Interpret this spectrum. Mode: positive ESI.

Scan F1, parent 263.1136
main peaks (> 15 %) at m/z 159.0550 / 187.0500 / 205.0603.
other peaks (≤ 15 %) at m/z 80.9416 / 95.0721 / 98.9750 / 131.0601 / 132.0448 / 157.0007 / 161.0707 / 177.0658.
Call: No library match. Tentative formulas, best first: C12H15N4O3+, score 0.75. Top candidate: [M+H]+ of C12H14N4O3. Assuming C12H15N4O3+: peaks explained: 205.0603 C10H9N2O3+, 187.0500 C10H7N2O2+, 177.0658 C9H9N2O2+, 161.0707 C9H9N2O+, 159.0550 C9H7N2O+, 132.0448 C8H6NO+, 131.0601 C8H7N2+. Elutes at 0.9 min.

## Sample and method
Acquired on: Thermo Fusion
Sample: run type: standard; material: metabolite standards; method: positive ion mode
Data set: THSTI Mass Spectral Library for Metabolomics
Keywords: metabolomics, standards
MassIVE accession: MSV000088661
